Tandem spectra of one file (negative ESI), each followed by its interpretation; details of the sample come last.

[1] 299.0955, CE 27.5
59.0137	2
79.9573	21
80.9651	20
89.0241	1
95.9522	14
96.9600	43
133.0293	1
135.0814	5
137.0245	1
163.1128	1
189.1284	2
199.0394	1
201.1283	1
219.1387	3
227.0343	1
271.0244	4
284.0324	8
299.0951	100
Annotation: Ion C14H19O5S-, likely [M-H]- of C14H20O5S; structure open. Estimated probability 0.88.
Fragment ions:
  299.0951: C14H19O5S- precursor
  219.1387: C14H19O2- loss of SO3
  189.1284: C13H17O-
  135.0814: C9H11O-
  96.9600: HO4S-
  80.9651: HO3S-
  59.0137: C2H3O2-

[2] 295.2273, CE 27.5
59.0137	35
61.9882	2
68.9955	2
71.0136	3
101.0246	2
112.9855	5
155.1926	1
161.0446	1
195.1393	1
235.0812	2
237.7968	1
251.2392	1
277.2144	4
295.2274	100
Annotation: Ranked ion formulas (unconfirmed): C18H31O3-, score 0.90. If C18H31O3-: main product ions: 195.1393 C12H19O2-, 101.0246 C4H5O3-, 71.0136 C3H3O2-, 59.0137 C2H3O2-. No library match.

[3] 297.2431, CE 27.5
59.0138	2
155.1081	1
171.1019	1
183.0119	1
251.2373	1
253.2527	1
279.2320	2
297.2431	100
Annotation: Composition C18H33O3-; not identified further.

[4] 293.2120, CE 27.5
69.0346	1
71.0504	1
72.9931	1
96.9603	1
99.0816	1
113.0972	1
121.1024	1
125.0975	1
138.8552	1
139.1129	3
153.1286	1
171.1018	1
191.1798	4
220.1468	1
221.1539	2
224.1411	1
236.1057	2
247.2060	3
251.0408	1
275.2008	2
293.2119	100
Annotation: Composition C18H29O3-; not identified further.

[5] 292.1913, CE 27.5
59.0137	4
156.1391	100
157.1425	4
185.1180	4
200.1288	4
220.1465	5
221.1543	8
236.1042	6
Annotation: Likely Nonivamide, CCCCCCCCC(=O)NCc1ccc(O)c(OC)c1 (C17H27NO3, [M-H]-). Likely class: Phenols. Estimated probability 0.74.
Structure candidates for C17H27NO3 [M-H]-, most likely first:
  Nonivamide, CCCCCCCCC(=O)NCc1ccc(O)c(OC)c1: 74%
  Nordihydrocapsaicin, COc1cc(CNC(=O)CCCCCC(C)C)ccc1O: 16%
  none of these: 10%
Fragment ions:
  221.1543: C14H21O2- loss of C3H5NO
  156.1391: C9H18NO- (*NC(=O)CCCCCCCC)
  59.0137: C2H3O2-

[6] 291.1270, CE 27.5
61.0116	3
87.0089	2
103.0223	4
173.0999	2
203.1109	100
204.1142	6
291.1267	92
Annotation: Ranked ion formulas (unconfirmed): C13H23O5S-, score 0.39. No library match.

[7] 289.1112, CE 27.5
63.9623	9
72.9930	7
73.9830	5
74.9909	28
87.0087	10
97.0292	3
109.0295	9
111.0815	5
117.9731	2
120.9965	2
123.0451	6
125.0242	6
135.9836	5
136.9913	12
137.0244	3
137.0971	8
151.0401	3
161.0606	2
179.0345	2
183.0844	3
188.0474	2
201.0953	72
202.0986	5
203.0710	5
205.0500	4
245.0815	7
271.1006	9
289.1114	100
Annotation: Ion C13H21O5S-, likely [M-H]- of C13H22O5S; structure open. Estimated probability 0.84.
Fragment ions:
  289.1114: C13H21O5S- precursor
  271.1006: C13H19O4S- loss of H2O
  203.0710: C12H11O3- loss of CH10O2S
  201.0953: C10H17O2S- loss of C3H4O3
  183.0844: C10H15OS-
  151.0401: C8H7O3-
  137.0971: C9H13O-
  137.0244: C7H5O3-
  136.9913: C3H5O4S-
  125.0242: C6H5O3-
  123.0451: C7H7O2-
  111.0815: C7H11O-
  109.0295: C6H5O2-
  97.0292: C5H5O2-
  87.0087: C3H3O3-
  74.9909: C2H3OS-
  72.9930: C2HO3-

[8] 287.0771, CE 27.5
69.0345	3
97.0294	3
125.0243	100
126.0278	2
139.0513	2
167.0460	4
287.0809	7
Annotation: [M-H]- of C12H16O8; a weak lead is 2-(2,4-dihydroxyphenoxy)-6-(hydroxymethyl)oxane-3,4,5-triol, OCC1OC(Oc2ccc(O)cc2O)C(O)C(O)C1O or something close to it. Likely class: Organooxygen compounds. Estimated probability 0.51.
Structure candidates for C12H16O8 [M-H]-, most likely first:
  2-(2,4-dihydroxyphenoxy)-6-(hydroxymethyl)oxane-3,4,5-triol, OCC1OC(Oc2ccc(O)cc2O)C(O)C(O)C1O: 34%
  2-(2,5-dihydroxyphenoxy)-6-(hydroxymethyl)oxane-3,4,5-triol, OCC1OC(Oc2cc(O)ccc2O)C(O)C(O)C1O: 34%
  none of these: 32%
Fragment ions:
  287.0809: C12H15O8- precursor
  125.0243: C6H5O3-

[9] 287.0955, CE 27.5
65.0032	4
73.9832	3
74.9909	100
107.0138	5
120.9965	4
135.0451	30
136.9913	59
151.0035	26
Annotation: Ranked ion formulas (unconfirmed): C13H19O5S-, score 0.84. Top candidate: [M-H]- of C13H20O5S. If C13H19O5S-: main product ions: 136.9913 C3H5O4S-, 135.0451 C8H7O2-, 120.9965 C3H5O3S-, 74.9909 C2H3OS-, 65.0032 C4HO-. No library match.

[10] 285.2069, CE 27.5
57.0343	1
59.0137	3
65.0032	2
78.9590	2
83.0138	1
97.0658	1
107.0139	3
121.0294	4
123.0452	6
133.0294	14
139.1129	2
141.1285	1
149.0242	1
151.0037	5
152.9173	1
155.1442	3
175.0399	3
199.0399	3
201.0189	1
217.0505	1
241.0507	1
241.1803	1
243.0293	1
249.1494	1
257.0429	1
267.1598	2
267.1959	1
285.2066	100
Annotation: Composition C16H29O4-; not identified further.

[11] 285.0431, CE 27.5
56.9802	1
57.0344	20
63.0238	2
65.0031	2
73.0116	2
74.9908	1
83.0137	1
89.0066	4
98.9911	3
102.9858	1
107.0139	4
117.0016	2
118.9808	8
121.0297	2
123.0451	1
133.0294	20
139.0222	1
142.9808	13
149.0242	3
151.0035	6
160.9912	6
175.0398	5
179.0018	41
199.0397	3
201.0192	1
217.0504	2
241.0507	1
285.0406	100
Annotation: Ranked ion formulas (unconfirmed): C12H13O6S-, score 0.87. Top candidate: [M-H]- of C12H14O6S. If C12H13O6S-: assigned ions: 217.0504 C12H9O4-, 199.0397 C12H7O3-, 179.0018 C5H7O5S-, 175.0398 C10H7O3-, 160.9912 C5H5O4S-, 149.0242 C8H5O3-, 142.9808 C5H3O3S-, 133.0294 C8H5O2-, 121.0297 C7H5O2-, 118.9808 C3H3O3S-, 117.0016 C4H5O2S-, 98.9911 C4H3OS-, 89.0066 C3H5OS-, 73.0116 C3H5S-, 65.0031 C4HO-, 57.0344 C3H5O-. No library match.

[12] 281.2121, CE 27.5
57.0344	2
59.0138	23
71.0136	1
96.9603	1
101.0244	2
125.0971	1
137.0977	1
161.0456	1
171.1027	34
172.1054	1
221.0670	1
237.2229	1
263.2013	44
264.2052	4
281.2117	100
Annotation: A weak lead: FA 17:2;O, C17H30O3, [M-H]-. Estimated probability 0.64.
Fragment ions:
  281.2117: C17H29O3- precursor
  263.2013: C17H27O2- loss of H2O
  171.1027: C9H15O3-
  59.0138: C2H3O2-
  57.0344: C3H5O-

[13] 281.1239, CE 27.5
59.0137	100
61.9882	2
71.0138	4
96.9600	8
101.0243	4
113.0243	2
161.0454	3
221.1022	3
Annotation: Ion C11H21O8-, likely [M+CH3COO]- of C9H18O6; structure open. Estimated probability 0.75.
Structure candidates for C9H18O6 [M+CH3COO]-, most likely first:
  2-(hydroxymethyl)-6-propan-2-yloxyoxane-3,4,5-triol, CC(C)OC1OC(CO)C(O)C(O)C1O: 11%
  2,5-bis(hydroxymethyl)-2-propan-2-yloxyoxolane-3,4-diol, CC(C)OC1(CO)OC(CO)C(O)C1O: 4%
  none of these: 85%
Fragment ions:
  71.0138: C3H3O2-
  59.0137: C2H3O2-

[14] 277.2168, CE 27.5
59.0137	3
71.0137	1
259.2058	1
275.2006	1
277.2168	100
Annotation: Ion C18H29O2-, likely [M-H]- of C18H30O2; structure open. Likely class: Fatty Acyls. Estimated probability 1.00.
Fragment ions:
  277.2168: C18H29O2- precursor
  71.0137: C3H3O2-
  59.0137: C2H3O2-

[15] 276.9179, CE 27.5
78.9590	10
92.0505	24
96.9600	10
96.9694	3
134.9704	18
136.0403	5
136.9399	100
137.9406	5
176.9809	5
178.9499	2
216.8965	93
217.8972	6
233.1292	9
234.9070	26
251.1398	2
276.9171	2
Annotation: Reads as inorganic or metal-containing ion. Estimated probability 0.80.

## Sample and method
Source given for the study: Salix chienii
MS platform: Q Exactive
Title: Reference metabolome of Salix chienii, several tissues, redundant spectra removed
